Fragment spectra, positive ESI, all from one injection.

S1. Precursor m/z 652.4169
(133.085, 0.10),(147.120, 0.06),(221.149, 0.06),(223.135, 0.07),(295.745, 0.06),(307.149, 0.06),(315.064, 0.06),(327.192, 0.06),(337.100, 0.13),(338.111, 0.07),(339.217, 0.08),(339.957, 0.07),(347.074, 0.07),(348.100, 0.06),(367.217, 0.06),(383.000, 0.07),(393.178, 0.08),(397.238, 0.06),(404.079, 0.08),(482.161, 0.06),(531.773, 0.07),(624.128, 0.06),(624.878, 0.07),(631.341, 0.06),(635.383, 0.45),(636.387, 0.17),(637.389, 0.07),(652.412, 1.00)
Ion formula probably C28H62NO15+. This scan alone may not settle the call. tR 3.0 min.

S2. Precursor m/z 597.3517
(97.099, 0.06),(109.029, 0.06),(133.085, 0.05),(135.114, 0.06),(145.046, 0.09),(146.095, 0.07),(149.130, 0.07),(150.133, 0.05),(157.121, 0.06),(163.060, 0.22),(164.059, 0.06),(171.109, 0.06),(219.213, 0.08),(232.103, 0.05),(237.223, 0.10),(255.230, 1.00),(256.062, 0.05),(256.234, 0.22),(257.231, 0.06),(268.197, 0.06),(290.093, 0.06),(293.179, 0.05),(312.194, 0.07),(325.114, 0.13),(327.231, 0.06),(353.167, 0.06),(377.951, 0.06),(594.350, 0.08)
Ion formula probably C28H53O13+. This scan alone may not settle the call. tR 4.4 min.
Assigned peaks: 327.231 C22H31O2+; 325.114 C12H21O10+; 255.230 C16H31O2+; 163.060 C6H11O5+; 157.121 C9H17O2+; 133.085 C6H13O3+; 109.029 C6H5O2+; 97.099 C7H13+

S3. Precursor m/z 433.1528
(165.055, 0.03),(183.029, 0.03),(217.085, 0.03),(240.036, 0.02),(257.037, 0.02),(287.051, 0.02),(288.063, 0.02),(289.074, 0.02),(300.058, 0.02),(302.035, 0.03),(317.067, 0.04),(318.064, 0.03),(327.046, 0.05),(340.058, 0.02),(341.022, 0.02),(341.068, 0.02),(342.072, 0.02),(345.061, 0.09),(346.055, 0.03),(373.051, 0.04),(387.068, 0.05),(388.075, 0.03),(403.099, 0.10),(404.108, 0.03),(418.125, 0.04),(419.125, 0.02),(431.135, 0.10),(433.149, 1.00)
Ion formula probably C22H25O9+. tR 4.8 min.

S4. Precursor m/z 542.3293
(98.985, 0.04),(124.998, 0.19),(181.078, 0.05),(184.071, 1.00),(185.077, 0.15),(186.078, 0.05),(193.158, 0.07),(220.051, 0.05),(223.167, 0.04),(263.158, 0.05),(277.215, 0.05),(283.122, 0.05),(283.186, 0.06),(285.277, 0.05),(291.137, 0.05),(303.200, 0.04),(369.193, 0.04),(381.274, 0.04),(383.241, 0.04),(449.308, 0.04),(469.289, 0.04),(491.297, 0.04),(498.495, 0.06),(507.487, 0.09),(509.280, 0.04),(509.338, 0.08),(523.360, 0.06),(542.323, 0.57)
Tentatively the lipid LPC 20:5 (C28H48NO7P, [M+H]+). tR 5.3 min.
Assigned peaks: 542.323 precursor; 285.277 C18H37O2+; 283.186 C16H27O4+; 277.215 C18H29O2+; 223.167 C14H23O2+; 193.158 C13H21O+; 184.071 C5H15NO4P+; 124.998 C2H6O4P+; 98.985 H4O4P+

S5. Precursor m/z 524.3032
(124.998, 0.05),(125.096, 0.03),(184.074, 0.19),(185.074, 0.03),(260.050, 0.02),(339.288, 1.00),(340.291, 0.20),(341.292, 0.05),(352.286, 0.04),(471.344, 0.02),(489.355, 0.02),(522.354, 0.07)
C24H47NO9P+; most likely C24H46NO9P as [M+H]+. No structure assigned. Likely class: Glycerophospholipids. tR 5.9 min.
Assigned peaks: 339.288 C21H39O3+; 124.998 C2H6O4P+

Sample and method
Organism: Homo sapiens
MS platform: maXis
This injection: material: skin swab
Study: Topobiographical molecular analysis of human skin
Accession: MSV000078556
